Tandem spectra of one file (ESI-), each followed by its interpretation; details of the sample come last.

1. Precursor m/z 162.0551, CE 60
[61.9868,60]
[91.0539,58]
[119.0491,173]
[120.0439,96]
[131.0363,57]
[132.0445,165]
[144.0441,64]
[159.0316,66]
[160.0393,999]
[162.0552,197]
Precursor loses CH2O to 132.0445, HNCO to 119.0491. Elutes at 198 s.

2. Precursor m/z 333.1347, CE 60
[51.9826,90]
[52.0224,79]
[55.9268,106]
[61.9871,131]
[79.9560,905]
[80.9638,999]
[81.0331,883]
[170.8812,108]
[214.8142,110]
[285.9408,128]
Ion formula probably C18H21O6-. This ion alone may not settle the call. Much of the strong signal is not assigned to this ion. Elutes at 203 s.

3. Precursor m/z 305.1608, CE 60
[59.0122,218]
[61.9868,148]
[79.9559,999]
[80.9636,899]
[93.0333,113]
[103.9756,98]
Composition C14H25O7-; not identified further. This ion alone may not settle the call. Much of the strong signal is not assigned to this ion. Elutes at 181 s.

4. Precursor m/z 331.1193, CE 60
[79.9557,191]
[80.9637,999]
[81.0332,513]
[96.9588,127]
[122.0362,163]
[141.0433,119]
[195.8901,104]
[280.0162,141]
Ion formula probably C18H19O6-. This ion alone may not settle the call. Much of the strong signal is not assigned to this ion. Elutes at 205 s.

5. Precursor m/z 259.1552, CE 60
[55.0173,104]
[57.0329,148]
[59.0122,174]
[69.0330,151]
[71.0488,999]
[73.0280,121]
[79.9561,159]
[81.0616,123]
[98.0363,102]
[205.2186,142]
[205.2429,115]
Composition C13H23O5-; not identified further. Much of the strong signal is not assigned to this ion. Elutes at 203 s.

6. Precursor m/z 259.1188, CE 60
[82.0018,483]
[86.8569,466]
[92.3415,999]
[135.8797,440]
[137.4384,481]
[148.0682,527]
Ion formula probably C12H19O6-. A better scan would help confirm this. Much of the strong signal is not assigned to this ion. Elutes at 197 s.

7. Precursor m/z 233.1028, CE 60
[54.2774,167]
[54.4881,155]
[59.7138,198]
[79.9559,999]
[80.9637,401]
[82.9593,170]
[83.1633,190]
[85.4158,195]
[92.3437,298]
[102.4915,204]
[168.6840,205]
Ion formula probably C10H17O6-. Much of the strong signal is not assigned to this ion. Elutes at 181 s.

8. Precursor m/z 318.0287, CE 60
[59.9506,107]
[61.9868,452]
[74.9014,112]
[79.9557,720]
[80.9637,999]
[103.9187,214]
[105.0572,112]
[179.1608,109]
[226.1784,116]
Reads as inorganic or metal-containing ion. A better scan would help confirm this. Confidence 0.78. Elutes at 182 s.

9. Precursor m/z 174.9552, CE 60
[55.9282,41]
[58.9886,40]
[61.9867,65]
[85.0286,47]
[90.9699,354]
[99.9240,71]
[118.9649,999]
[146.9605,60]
Reads as inorganic or metal-containing ion. Confidence 0.80. Elutes at 190 s.

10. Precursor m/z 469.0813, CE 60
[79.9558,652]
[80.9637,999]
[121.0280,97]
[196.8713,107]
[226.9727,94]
Reads as inorganic or metal-containing ion. Confidence 0.80. Elutes at 194 s.

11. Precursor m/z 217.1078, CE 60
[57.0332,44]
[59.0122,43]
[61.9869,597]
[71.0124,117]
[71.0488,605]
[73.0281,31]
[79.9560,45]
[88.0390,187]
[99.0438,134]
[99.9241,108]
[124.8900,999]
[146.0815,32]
Reads as inorganic or metal-containing ion. A better scan would help confirm this. Confidence 0.78. Elutes at 184 s.

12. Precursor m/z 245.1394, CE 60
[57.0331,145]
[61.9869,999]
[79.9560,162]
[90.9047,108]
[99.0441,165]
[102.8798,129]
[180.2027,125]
Ion formula probably C12H21O5-. Much of the strong signal is not assigned to this ion. Elutes at 192 s.

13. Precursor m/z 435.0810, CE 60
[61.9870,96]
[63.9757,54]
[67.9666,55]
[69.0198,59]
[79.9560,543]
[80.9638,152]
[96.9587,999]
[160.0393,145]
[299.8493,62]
Reads as inorganic or metal-containing ion. Confidence 0.80. The spectrum may be mixed. Elutes at 203 s.

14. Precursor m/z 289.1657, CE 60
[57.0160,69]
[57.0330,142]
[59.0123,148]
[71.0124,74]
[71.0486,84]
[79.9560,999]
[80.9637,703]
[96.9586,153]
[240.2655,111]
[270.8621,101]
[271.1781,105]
Ion formula probably C14H25O6-. A better scan would help confirm this. Much of the strong signal is not assigned to this ion. Elutes at 203 s.

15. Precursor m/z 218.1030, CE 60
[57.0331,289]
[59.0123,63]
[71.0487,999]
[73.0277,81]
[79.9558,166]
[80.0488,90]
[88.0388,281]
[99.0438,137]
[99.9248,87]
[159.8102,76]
Tentatively pantothenic acid, CC(C)(CO)C(O)C(=O)NCCC(=O)O (C9H17NO5, [M-H]-). Elutes at 185 s.

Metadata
Organism: Rattus norvegicus
Acquired on: Thermo Q Exactive Orbitrap
Health: CCl4-induced liver fibrosis
Time: 2 weeks
Treatment: Rhododendron molle extract
Dose: 0.07875 g/kg body weight
Material: feces
Sample: chromatography: Reversed phase; ACQUITY UPLC HSS T3 (100 x 2.1mm, 1.8um)
Data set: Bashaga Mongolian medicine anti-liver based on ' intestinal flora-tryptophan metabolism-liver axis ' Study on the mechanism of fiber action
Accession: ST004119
